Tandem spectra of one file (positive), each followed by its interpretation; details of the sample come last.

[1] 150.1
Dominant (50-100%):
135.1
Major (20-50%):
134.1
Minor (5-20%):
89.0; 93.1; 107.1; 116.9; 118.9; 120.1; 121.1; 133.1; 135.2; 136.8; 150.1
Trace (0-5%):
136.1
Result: Best ion formula, uncertain: C10H16N+. Estimated probability 0.90. Retention 130 s.

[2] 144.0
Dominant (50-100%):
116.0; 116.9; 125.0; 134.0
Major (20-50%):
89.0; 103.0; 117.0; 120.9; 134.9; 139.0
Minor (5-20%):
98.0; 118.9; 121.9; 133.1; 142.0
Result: Likely inorganic or metal-containing ion. Estimated probability 0.80. Retention 92 s.

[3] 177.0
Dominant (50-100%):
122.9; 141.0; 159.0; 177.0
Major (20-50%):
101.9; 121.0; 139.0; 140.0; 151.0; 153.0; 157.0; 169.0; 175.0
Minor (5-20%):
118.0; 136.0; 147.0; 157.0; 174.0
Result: Likely inorganic or metal-containing ion. Estimated probability 0.80. Retention 97 s.

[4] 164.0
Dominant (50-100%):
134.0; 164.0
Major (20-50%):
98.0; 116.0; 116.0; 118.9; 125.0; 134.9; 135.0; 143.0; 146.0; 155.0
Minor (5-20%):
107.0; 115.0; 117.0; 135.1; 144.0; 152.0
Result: Likely inorganic or metal-containing ion. A better scan would help confirm this. Estimated probability 0.74. Retention 135 s.

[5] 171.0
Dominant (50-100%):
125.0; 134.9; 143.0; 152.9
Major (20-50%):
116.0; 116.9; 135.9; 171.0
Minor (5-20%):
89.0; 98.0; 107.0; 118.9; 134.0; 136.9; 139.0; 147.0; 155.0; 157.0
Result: Likely inorganic or metal-containing ion. Estimated probability 0.80. Retention 124 s.

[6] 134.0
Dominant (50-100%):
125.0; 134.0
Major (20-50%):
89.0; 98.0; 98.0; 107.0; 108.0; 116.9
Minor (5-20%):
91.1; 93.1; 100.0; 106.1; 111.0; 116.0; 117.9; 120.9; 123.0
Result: Likely inorganic or metal-containing ion. Estimated probability 0.80. Retention 160 s.

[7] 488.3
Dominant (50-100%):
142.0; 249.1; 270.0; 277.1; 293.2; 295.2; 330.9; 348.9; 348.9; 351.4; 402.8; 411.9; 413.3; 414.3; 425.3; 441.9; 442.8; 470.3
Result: Best ion formula, uncertain: C26H43NNaO6+. A better scan would help confirm this. Retention 285 s.

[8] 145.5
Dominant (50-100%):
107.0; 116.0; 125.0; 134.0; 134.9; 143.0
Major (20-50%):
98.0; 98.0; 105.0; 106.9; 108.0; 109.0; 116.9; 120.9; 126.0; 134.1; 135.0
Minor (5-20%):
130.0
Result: Likely inorganic or metal-containing ion. A better scan would help confirm this. Estimated probability 0.76. Retention 100 s.

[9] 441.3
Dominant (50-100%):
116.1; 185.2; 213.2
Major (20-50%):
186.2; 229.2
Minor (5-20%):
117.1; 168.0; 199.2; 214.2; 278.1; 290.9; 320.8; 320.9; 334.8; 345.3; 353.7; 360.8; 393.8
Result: Best ion formula, uncertain: C22H41N4O5+. A better scan would help confirm this. Estimated probability 0.73. Retention 212 s.

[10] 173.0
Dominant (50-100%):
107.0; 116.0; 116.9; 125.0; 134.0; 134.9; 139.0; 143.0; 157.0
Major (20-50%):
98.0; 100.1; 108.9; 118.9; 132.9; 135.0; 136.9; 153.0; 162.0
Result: Likely inorganic or metal-containing ion. A better scan would help confirm this. Estimated probability 0.78. Retention 104 s.

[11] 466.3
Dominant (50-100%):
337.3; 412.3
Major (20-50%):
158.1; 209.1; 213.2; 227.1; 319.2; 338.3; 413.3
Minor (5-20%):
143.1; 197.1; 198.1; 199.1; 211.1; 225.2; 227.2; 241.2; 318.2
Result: [M+H]+ of C26H43NO6, probably glycocholic acid, CC(CCC(=O)NCC(=O)O)C1CCC2C3C(O)CC4CC(O)CCC4(C)C3CC(O)C12C. Likely class: Steroids and steroid derivatives. Estimated probability 0.87. Retention 284 s.
Chance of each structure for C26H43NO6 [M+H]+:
  0.87 glycocholic acid, CC(CCC(=O)NCC(=O)O)C1CCC2C3C(O)CC4CC(O)CCC4(C)C3CC(O)C12C
  0.13 none of these

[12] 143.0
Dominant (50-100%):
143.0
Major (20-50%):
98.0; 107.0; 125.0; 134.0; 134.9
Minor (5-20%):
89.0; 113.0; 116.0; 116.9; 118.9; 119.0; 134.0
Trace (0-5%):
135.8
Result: Likely inorganic or metal-containing ion. Estimated probability 0.80. Retention 107 s.

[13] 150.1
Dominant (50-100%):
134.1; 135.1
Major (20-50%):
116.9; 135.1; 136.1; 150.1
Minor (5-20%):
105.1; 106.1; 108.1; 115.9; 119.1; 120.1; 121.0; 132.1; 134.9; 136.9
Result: Best ion formula, uncertain: C10H16N+. Estimated probability 0.64. Retention 97 s.

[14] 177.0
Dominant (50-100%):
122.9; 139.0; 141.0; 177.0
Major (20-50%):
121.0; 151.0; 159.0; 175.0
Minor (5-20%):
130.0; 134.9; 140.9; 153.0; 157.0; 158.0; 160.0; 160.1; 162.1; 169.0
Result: Likely inorganic or metal-containing ion. A better scan would help confirm this. Estimated probability 0.63. Retention 295 s.

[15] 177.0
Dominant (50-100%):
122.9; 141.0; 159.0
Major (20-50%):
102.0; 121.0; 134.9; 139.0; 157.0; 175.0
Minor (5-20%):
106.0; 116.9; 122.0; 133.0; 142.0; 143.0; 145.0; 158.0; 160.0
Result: Likely inorganic or metal-containing ion. Estimated probability 0.80. Retention 260 s.

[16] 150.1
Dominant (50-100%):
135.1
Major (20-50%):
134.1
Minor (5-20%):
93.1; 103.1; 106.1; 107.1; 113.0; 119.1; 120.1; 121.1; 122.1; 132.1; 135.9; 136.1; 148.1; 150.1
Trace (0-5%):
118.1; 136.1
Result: Best ion formula, uncertain: C10H16N+. A better scan would help confirm this. Estimated probability 0.66. Retention 226 s.

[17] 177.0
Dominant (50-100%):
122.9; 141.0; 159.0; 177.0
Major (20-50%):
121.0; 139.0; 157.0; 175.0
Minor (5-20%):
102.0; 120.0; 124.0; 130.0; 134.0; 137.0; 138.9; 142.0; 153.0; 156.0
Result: Likely inorganic or metal-containing ion. Estimated probability 0.80. Retention 195 s.

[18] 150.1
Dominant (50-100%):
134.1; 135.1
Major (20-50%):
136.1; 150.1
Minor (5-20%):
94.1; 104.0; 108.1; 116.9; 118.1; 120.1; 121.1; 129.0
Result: Best ion formula, uncertain: C10H16N+. Estimated probability 0.90. Retention 161 s.

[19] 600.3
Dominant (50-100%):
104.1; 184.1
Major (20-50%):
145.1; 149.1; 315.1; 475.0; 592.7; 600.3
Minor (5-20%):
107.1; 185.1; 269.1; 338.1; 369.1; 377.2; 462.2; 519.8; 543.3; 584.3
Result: Best ion formula, uncertain: C30H51NO9P+. A better scan would help confirm this. Estimated probability 0.73. Retention 306 s.

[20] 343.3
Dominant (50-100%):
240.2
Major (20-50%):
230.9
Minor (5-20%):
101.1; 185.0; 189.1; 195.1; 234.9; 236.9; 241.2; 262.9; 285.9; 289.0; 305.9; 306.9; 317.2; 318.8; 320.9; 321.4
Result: Best ion formula, uncertain: C19H39N2O3+. A better scan would help confirm this. Retention 305 s.

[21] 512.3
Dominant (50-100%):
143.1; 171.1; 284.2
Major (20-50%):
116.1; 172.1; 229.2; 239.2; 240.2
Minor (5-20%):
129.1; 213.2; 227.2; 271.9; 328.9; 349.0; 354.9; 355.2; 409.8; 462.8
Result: Best ion formula, uncertain: C25H46N5O6+. A better scan would help confirm this. Estimated probability 0.73. Retention 216 s.

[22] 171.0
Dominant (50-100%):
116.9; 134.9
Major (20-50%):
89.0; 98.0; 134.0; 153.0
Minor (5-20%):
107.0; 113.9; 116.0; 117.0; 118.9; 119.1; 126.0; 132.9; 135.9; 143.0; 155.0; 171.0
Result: Likely inorganic or metal-containing ion. Estimated probability 0.80. Retention 102 s.

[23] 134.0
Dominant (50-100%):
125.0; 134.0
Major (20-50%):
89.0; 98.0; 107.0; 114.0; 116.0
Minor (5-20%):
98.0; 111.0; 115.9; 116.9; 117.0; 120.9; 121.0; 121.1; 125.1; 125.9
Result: Likely inorganic or metal-containing ion. Estimated probability 0.80. Retention 128 s.

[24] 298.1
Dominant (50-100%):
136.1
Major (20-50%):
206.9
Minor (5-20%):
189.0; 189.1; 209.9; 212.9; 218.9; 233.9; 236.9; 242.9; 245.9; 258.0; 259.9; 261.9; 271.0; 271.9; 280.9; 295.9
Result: Ion formula C11H16N5O3S+; adduct and structure open. A better scan would help confirm this. Retention 146 s.

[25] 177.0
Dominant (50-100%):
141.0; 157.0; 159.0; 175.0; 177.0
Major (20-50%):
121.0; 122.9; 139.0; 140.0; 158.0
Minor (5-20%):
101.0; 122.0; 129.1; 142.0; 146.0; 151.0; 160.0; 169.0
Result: Likely inorganic or metal-containing ion. Estimated probability 0.80. Retention 129 s.

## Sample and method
Sample origin: Acropora yongei
Mass spectrometer: maXis
Preparation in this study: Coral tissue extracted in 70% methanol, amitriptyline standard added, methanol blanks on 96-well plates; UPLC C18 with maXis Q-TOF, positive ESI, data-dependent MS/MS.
Material: coral tissue extract
Extract: 70% methanol
Method: C18 UPLC, positive ESI, maXis Q-TOF
Dataset: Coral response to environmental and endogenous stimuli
